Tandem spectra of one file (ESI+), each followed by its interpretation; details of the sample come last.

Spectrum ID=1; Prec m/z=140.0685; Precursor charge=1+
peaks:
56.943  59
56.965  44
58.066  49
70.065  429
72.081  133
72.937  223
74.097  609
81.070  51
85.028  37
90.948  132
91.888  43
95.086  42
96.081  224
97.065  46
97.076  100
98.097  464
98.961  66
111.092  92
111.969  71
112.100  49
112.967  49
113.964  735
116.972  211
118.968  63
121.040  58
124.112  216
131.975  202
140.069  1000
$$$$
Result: Low-mass fragments fit 72.081 C4H10N+, 70.065 C4H8N+, 58.066 C3H8N+. Commonly read as 70.065 (proline immonium), though other structures fit. RT = 297 s

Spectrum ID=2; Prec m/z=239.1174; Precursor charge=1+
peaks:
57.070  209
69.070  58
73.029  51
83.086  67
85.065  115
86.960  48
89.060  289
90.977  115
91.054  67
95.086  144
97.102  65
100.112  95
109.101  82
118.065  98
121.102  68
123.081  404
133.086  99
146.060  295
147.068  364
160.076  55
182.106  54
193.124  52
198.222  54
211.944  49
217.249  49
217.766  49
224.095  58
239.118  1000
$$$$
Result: Best ion formula, uncertain: C15H15N2O+. This scan alone may not settle the call. (p = 0.71). RT = 298 s.
Peaks:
- 57.070 C4H9+
- 69.070 C5H9+
- 85.065 C5H9O+
- 91.054 C7H7+
- 95.086 C7H11+
- 118.065 C8H8N+
- 123.081 C8H11O+
- 146.060 C9H8NO+
- 147.068 C9H9NO+•
- 160.076 C10H10NO+
- 224.095 C14H12N2O+•
- 239.118 C15H15N2O+ precursor

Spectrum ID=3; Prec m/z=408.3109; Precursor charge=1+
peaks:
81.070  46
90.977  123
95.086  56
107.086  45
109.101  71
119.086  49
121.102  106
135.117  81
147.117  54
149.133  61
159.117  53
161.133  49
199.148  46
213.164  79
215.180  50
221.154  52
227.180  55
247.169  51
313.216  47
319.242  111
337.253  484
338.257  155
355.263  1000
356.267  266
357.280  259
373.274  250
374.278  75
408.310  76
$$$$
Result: [M+NH4]+ of C24H38O4; a weak lead is 7alpha-hydroxy-3-oxo-5beta-cholan-24-oate, CC(CCC(=O)O)C1CCC2C3C(O)CC4CC(=O)CCC4(C)C3CCC12C or something close to it. Likely class: Steroids and steroid derivatives. (p = 0.68). RT = 299 s.
Ranked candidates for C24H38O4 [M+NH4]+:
- 7alpha-hydroxy-3-oxo-5beta-cholan-24-oate, CC(CCC(=O)O)C1CCC2C3C(O)CC4CC(=O)CCC4(C)C3CCC12C (41%)
- 12alpha-hydroxy-3-oxo-5beta-cholan-24-oate, CC(CCC(=O)O)C1CCC2C3CCC4CC(=O)CCC4(C)C3CC(O)C12C (24%)
- 3beta-Hydroxy-11-oxo-5beta-cholan-24-oic Acid, CC(CCC(=O)O)C1CCC2C3CCC4CC(O)CCC4(C)C3C(=O)CC12C (6%)
- CC(CCC(=O)O)C1CCC2C3CC(=O)C4CC(O)CCC4(C)C3CCC12C (5%)
- none of these (24%)
Peaks:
- 81.070 C6H9+
- 95.086 C7H11+
- 107.086 C8H11+
- 109.101 C8H13+
- 119.086 C9H11+
- 121.102 C9H13+
- 135.117 C10H15+
- 147.117 C11H15+
- 149.133 C11H17+
- 159.117 C12H15+
- 161.133 C12H17+
- 199.148 C15H19+
- 213.164 C16H21+
- 215.180 C16H23+
- 221.154 C14H21O2+
- 247.169 C16H23O2+
- 319.242 C24H31+
- 337.253 C24H33O+
- 355.263 C24H35O2+
- 373.274 C24H37O3+
- 408.310 C24H42NO4+ precursor

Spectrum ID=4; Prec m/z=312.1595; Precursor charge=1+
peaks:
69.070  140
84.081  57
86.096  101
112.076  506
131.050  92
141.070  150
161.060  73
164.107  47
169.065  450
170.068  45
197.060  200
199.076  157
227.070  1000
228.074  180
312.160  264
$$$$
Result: Likely Piperettine, O=C(C=CC=CC=Cc1ccc2c(c1)OCO2)N1CCCCC1 (C19H21NO3, [M+H]+). Likely class: Benzodioxoles. (p = 0.72). RT = 301 s.
Ranked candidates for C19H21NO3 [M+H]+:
- Piperettine, O=C(C=CC=CC=Cc1ccc2c(c1)OCO2)N1CCCCC1 (72%)
- none of these (28%)
Peaks:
- 69.070 C5H9+
- 84.081 C5H10N+ tetrahydropyridinium (piperidine type)
- 86.096 C5H12N+ (*N1CCCCC1)
- 112.076 C6H10NO+ (*C(=O)N1CCCCC1)
- 131.050 C9H7O+
- 141.070 C11H9+
- 161.060 C10H9O2+
- 164.107 C10H14NO+ (*C=CC=CC(=O)N1CCCCC1)
- 169.065 C12H9O+
- 197.060 C13H9O2+
- 199.076 C13H11O2+ (*C=CC=CC=Cc1ccc2c(c1)OCO2)
- 227.070 C14H11O3+ (*C(=O)C=CC=CC=Cc1ccc2c(c1)OCO2)
- 312.160 C19H22NO3+ precursor

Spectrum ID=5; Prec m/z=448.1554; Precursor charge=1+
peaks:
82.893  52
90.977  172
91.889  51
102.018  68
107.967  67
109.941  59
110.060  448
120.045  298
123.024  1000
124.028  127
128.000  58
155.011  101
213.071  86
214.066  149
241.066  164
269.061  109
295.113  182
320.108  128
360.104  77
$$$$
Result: Best ion formula, uncertain: C26H23FNO5+. (p = 0.72). RT = 301 s.
Peaks:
- 102.018 C3H4NO3+
- 110.060 C6H8NO+
- 123.024 C7H4FO+
- 128.000 CH3FNO5+
- 269.061 C16H10FO3+
- 295.113 C19H16FO2+
- 360.104 C22H15FNO3+

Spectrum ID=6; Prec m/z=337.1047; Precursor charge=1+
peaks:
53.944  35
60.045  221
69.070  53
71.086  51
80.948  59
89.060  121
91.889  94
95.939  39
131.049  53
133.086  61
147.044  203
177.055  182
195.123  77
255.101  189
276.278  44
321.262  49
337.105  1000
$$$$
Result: Ion formula C18H18NaO5+; adduct and structure open. This ion alone may not settle the call. (p = 0.98). RT = 302 s.
Peaks:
- 69.070 C5H9+
- 71.086 C5H11+
- 131.049 C9H7O+
- 147.044 C9H7O2+
- 177.055 C10H9O3+
- 255.101 C16H15O3+
- 337.105 C18H18NaO5+ precursor

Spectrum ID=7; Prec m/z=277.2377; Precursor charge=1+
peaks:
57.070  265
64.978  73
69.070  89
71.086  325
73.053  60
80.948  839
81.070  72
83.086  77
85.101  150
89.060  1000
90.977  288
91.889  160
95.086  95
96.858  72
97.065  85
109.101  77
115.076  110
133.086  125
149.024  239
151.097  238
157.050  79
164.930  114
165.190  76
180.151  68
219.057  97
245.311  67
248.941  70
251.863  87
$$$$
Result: Tentatively 2-[2-(2-nonoxyethoxy)ethoxy]ethanol, CCCCCCCCCOCCOCCOCCO (C15H32O4, [M+H]+). Likely class: Organooxygen compounds. (p = 0.68). RT = 303 s.
Ranked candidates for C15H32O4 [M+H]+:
- 2-[2-(2-nonoxyethoxy)ethoxy]ethanol, CCCCCCCCCOCCOCCOCCO (68%)
- none of these (32%)
Peaks:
- 57.070 C4H9+
- 69.070 C5H9+
- 71.086 C5H11+
- 81.070 C6H9+
- 83.086 C6H11+
- 85.101 C6H13+
- 95.086 C7H11+
- 97.065 C6H9O+
- 109.101 C8H13+
- 115.076 C6H11O2+
- 151.097 C6H15O4+

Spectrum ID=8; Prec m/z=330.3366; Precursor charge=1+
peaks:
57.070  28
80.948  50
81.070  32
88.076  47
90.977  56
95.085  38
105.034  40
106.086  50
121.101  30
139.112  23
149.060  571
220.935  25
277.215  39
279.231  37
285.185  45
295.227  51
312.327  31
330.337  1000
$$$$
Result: Ion C20H44NO2+, likely [M+NH4]+ of C20H40O2; structure open. RT = 305 s

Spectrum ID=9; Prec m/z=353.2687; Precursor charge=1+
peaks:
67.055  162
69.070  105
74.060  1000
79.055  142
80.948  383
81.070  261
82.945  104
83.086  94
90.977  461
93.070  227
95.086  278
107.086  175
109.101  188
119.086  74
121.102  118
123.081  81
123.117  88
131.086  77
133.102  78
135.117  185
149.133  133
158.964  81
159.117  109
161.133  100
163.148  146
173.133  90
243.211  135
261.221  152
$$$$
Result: Ion formula C21H37O4+; adduct and structure open. (p = 0.99). RT = 306 s.
Peaks:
- 67.055 C5H7+
- 69.070 C5H9+
- 79.055 C6H7+
- 81.070 C6H9+
- 83.086 C6H11+
- 93.070 C7H9+
- 95.086 C7H11+
- 107.086 C8H11+
- 109.101 C8H13+
- 119.086 C9H11+
- 121.102 C9H13+
- 123.081 C8H11O+
- 123.117 C9H15+
- 131.086 C10H11+
- 133.102 C10H13+
- 135.117 C10H15+
- 149.133 C11H17+
- 159.117 C12H15+
- 161.133 C12H17+
- 163.148 C12H19+
- 173.133 C13H17+
- 243.211 C18H27+
- 261.221 C18H29O+

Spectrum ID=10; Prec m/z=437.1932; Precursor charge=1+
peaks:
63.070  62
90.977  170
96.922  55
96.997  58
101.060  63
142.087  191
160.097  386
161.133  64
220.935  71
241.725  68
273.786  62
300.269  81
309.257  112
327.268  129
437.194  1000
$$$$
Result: Best ion formula, uncertain: C24H30NaO6+. This scan alone may not settle the call. RT = 307 s

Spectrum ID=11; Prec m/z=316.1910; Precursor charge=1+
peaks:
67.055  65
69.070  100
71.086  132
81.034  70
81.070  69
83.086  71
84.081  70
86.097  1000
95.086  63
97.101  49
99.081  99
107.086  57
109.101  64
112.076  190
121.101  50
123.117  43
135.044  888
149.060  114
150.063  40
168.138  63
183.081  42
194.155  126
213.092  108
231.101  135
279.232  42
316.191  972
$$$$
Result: Likely piperettine, O=C(CCCCC=Cc1ccc2c(c1)OCO2)N1CCCCC1 (C19H25NO3, [M+H]+). Likely class: Benzodioxoles. (p = 0.77). RT = 307 s.
Ranked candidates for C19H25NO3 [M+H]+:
- piperettine, O=C(CCCCC=Cc1ccc2c(c1)OCO2)N1CCCCC1 (77%)
- none of these (23%)
Peaks:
- 67.055 C5H7+
- 69.070 C5H9+
- 71.086 C5H11+
- 81.034 C5H5O+
- 81.070 C6H9+
- 83.086 C6H11+
- 84.081 C5H10N+ tetrahydropyridinium (piperidine type)
- 86.097 C5H12N+ (*N1CCCCC1)
- 95.086 C7H11+
- 97.101 C7H13+
- 99.081 C6H11O+
- 107.086 C8H11+
- 109.101 C8H13+
- 112.076 C6H10NO+ (*C(=O)N1CCCCC1)
- 121.101 C9H13+
- 123.117 C9H15+
- 135.044 C8H7O2+
- 149.060 C9H9O2+ (*C=Cc1ccc2c(c1)OCO2)
- 168.138 C10H18NO+ (*CCCCC(=O)N1CCCCC1)
- 183.081 C13H11O+
- 194.155 C12H20NO+ (*C=CCCCCC(=O)N1CCCCC1)
- 213.092 C14H13O2+
- 231.101 C14H15O3+ (*C(=O)CCCCC=Cc1ccc2c(c1)OCO2)
- 316.191 C19H26NO3+ precursor

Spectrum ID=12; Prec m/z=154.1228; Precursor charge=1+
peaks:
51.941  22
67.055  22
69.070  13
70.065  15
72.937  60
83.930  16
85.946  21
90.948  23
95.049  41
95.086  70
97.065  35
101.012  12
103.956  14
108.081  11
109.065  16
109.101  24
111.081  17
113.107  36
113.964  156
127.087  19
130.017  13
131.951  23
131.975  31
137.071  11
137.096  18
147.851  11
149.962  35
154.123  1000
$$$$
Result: Best ion formula, uncertain: C9H16NO+. RT = 307 s

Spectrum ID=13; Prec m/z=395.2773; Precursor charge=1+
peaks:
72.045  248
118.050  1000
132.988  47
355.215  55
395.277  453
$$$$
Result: Best ion formula, uncertain: C21H40NaO5+. This ion alone may not settle the call. Much of the strong signal is not assigned to this ion. RT = 308 s

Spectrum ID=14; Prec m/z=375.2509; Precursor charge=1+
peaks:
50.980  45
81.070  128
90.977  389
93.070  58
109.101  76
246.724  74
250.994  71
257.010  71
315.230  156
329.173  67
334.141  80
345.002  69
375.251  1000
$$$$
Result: Ion formula C21H36NaO4+; adduct and structure open. This scan alone may not settle the call. RT = 309 s

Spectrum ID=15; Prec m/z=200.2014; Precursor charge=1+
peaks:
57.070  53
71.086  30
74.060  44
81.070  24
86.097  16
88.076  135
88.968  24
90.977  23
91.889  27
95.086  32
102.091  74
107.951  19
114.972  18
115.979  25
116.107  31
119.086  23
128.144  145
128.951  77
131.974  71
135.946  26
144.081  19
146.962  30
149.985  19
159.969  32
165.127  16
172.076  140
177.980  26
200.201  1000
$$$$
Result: Best ion formula, uncertain: C12H26NO+. RT = 309 s

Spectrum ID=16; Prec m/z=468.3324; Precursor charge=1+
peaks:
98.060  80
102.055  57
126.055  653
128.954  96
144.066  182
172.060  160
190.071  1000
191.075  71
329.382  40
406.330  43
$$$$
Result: Best ion formula, uncertain: C26H46NO6+. This ion alone may not settle the call. (p = 0.76). RT = 311 s.
Peaks:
- 98.060 C5H8NO+
- 102.055 C4H8NO2+
- 126.055 C6H8NO2+
- 144.066 C6H10NO3+
- 172.060 C7H10NO4+
- 190.071 C7H12NO5+

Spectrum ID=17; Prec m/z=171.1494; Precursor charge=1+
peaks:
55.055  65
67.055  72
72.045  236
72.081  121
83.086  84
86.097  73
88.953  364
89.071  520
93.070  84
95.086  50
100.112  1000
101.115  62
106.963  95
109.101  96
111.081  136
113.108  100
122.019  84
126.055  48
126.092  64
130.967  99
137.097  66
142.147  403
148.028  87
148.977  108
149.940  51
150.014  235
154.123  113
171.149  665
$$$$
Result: Ion C9H19N2O+, likely [M+H]+ of C9H18N2O; structure open. (p = 0.83). RT = 311 s.
Peaks:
- 55.055 C4H7+
- 67.055 C5H7+
- 72.045 C3H6NO+
- 72.081 C4H10N+
- 83.086 C6H11+
- 86.097 C5H12N+
- 89.071 C3H9N2O+
- 93.070 C7H9+
- 95.086 C7H11+
- 100.112 C6H14N+
- 109.101 C8H13+
- 111.081 C7H11O+
- 113.108 C6H13N2+
- 126.092 C7H12NO+
- 154.123 C9H16NO+
- 171.149 C9H19N2O+ precursor

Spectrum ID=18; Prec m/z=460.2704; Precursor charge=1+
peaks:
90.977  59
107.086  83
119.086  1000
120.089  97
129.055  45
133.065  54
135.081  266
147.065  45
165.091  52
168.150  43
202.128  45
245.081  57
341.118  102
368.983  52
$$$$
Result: Best ion formula, uncertain: C26H38NO6+. This scan alone may not settle the call. (p = 0.85). RT = 312 s.
Peaks:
- 107.086 C8H11+
- 119.086 C9H11+
- 129.055 C6H9O3+
- 133.065 C9H9O+
- 135.081 C9H11O+
- 147.065 C6H11O4+
- 165.091 C10H13O2+
- 245.081 C14H13O4+

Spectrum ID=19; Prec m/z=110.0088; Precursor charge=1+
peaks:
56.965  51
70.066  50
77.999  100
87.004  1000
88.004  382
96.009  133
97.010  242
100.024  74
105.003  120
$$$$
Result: Likely magnesium adduct ion: MgC3H4NO2+. (p = 0.94). RT = 313 s

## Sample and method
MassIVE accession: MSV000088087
